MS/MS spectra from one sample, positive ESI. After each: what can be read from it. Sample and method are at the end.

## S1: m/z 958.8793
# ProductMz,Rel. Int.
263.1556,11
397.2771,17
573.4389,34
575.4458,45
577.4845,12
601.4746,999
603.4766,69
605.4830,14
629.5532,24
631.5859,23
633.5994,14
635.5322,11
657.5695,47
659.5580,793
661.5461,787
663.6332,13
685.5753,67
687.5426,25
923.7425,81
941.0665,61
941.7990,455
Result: Best ion formula, uncertain: C61H116NO6+. Observed at 1735 s.

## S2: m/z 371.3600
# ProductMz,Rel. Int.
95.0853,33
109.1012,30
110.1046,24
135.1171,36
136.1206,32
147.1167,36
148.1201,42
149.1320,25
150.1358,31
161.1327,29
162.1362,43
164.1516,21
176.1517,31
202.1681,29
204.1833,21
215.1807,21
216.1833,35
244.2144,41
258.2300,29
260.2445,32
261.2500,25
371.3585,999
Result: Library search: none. No confident formula. Low-mass fragments fit 161.1327 C12H17+, 149.1320 C11H17+, 147.1167 C11H15+, 135.1171 C10H15+, 109.1012 C8H13+, 95.0853 C7H11+. Observed at 1736 s.

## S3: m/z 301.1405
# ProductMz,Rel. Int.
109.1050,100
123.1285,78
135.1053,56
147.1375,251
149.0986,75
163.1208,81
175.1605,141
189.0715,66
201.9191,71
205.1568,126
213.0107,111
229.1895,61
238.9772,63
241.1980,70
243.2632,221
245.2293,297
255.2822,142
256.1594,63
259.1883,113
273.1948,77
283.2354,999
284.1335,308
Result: Best ion formula, uncertain: C16H22NaO4+. A better scan would help confirm this. Some main peaks are unassigned, so the spectrum may be mixed. Observed at 1739 s.

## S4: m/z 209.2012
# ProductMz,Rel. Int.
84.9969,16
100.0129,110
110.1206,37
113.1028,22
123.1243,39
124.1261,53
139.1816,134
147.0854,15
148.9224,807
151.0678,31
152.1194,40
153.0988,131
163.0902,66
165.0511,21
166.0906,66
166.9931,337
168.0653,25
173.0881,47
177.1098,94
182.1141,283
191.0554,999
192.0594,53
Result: Ion formula C13H25N2+; adduct and structure open. A better scan would help confirm this. Some main peaks are unassigned, so the spectrum may be mixed. Observed at 1744 s.

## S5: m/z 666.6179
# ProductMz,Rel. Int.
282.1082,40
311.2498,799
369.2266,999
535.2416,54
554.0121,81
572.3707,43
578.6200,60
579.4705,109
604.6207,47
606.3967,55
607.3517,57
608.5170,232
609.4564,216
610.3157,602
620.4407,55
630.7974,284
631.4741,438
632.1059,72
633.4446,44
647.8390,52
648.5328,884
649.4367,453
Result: Best ion formula, uncertain: C45H80NO2+. A better scan would help confirm this. Some main peaks are unassigned, so the spectrum may be mixed. Observed at 1748 s.

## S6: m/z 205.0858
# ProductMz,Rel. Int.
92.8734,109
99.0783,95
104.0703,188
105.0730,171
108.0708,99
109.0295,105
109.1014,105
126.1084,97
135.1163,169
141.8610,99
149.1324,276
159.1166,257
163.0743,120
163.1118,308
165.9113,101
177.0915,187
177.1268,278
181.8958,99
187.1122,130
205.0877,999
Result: Ion formula C12H13O3+; adduct and structure open. A better scan would help confirm this. Observed at 1753 s.

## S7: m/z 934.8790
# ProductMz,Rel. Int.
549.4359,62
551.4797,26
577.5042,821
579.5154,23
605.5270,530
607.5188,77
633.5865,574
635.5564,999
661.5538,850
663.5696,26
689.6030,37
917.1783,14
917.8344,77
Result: Ion formula C59H116NO6+; adduct and structure open. Observed at 1756 s.

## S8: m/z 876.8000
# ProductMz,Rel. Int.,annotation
575.4781,45,
577.4698,999,C35H63NO5+•
578.5179,13,
579.4991,48,C36H67O5+
602.6881,24,
603.5140,545,
605.5029,14,
858.9901,16,
859.7573,114,
Result: Best ion formula, uncertain: C55H106NO6+. Observed at 1757 s.

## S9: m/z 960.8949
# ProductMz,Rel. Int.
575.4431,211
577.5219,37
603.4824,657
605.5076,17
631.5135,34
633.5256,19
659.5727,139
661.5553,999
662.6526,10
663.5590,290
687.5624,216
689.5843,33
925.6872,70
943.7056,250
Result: Best ion formula, uncertain: C61H118NO6+. Some main peaks are unassigned, so the spectrum may be mixed. Observed at 1760 s.

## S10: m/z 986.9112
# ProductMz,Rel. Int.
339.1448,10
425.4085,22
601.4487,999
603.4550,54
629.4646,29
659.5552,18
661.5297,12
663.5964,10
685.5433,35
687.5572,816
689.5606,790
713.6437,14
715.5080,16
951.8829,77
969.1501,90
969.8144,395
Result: Best ion formula, uncertain: C63H120NO6+. Some main peaks are unassigned, so the spectrum may be mixed. Observed at 1762 s.

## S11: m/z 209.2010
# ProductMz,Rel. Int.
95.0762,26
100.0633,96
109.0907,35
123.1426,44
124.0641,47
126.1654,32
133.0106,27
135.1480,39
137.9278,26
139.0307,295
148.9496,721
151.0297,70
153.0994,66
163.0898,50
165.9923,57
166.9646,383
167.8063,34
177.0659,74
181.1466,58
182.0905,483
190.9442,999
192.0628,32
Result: Ion formula C13H25N2+; adduct and structure open. A better scan would help confirm this. Some main peaks are unassigned, so the spectrum may be mixed. Observed at 1765 s.

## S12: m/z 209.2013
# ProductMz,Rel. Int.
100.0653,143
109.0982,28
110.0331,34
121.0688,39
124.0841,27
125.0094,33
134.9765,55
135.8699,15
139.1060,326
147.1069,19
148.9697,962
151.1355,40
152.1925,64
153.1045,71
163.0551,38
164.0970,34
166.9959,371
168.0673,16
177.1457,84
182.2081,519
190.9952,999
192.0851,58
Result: Ion formula C13H25N2+; adduct and structure open. A better scan would help confirm this. Some main peaks are unassigned, so the spectrum may be mixed. Observed at 1787 s.

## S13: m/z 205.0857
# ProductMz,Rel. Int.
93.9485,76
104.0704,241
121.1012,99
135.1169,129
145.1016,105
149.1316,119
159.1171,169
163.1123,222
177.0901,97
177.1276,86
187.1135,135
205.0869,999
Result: Best ion formula, uncertain: C12H13O3+. A better scan would help confirm this. Observed at 1803 s.

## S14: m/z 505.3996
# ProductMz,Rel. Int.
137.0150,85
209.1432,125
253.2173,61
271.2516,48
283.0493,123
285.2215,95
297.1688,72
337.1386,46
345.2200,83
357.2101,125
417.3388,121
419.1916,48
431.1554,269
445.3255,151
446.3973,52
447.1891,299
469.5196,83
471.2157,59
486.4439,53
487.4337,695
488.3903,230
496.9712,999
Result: Best ion formula, uncertain: C30H53N2O4+. A better scan would help confirm this. Some main peaks are unassigned, so the spectrum may be mixed. Observed at 1807 s.

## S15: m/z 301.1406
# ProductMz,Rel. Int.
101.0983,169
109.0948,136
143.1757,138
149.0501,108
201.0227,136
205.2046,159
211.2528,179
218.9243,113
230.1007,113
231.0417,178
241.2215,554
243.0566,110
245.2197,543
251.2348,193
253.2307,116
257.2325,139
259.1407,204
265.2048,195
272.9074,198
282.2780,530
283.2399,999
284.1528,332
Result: Best ion formula, uncertain: C16H22NaO4+. A better scan would help confirm this. Some main peaks are unassigned, so the spectrum may be mixed. Observed at 1809 s.

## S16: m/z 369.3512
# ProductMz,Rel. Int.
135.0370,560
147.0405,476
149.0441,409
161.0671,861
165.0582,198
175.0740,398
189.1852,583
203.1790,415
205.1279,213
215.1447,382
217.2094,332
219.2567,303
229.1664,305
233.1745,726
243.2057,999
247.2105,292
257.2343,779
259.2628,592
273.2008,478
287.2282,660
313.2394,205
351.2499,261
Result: Ion formula C27H45+; adduct and structure open. A better scan would help confirm this. Some main peaks are unassigned, so the spectrum may be mixed. Observed at 1810 s.

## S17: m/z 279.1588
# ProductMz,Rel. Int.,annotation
90.9136,10,
149.0236,999,C8H5O3+
226.9717,10,
279.1557,35,
Result: Ion C16H23O4+, likely [M+H]+ of C16H22O4; structure open. Class: Benzene and substituted derivatives. Observed at 1828 s.
Possible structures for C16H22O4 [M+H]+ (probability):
  Dibutyl phthalate, CCCCOC(=O)c1ccccc1C(=O)OCCCC 0.27
  Diisobutyl phthalate, CC(C)COC(=O)c1ccccc1C(=O)OCC(C)C 0.06
  Octyl hydrogen phthalate, CCCCCCCCOC(=O)c1ccccc1C(=O)O 0.06
  none of these 0.61

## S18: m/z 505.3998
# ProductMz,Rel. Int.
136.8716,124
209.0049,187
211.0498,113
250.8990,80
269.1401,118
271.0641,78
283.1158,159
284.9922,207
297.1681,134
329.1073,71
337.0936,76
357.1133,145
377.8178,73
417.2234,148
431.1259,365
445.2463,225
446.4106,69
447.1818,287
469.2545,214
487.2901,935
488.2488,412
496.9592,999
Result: Best ion formula, uncertain: C30H53N2O4+. A better scan would help confirm this. Some main peaks are unassigned, so the spectrum may be mixed. Observed at 1832 s.

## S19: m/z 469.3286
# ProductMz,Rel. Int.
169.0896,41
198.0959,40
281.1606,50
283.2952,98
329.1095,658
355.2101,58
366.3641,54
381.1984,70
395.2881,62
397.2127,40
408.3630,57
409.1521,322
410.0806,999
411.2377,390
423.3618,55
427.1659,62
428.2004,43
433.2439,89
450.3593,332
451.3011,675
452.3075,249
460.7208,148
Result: Ion formula C28H46NaO4+; adduct and structure open. This ion alone may not settle the call. Observed at 1837 s.

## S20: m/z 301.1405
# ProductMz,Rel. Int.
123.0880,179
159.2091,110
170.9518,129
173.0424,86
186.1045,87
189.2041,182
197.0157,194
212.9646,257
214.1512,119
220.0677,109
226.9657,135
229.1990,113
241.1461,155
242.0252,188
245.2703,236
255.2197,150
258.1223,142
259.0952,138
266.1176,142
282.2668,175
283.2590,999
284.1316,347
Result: Best ion formula, uncertain: C16H22NaO4+. A better scan would help confirm this. Some main peaks are unassigned, so the spectrum may be mixed. Observed at 1840 s.

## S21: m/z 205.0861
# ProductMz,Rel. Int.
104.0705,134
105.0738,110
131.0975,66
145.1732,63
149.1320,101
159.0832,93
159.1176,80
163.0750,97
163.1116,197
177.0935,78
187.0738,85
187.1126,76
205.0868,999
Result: Best ion formula, uncertain: C12H13O3+. A better scan would help confirm this. Observed at 1845 s.

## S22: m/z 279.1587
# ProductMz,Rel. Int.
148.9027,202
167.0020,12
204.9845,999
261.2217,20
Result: Best ion formula, uncertain: C16H23O4+. Some main peaks are unassigned, so the spectrum may be mixed. Observed at 1851 s.

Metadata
Organism or sample type: Homo sapiens
Acquired on: LTQ Velos ETD
Sample: material: blood plasma; method: LC-MS/MS lipidomics positive mode; clinical group: undiagnosed disease network participant (proband or relative)
Data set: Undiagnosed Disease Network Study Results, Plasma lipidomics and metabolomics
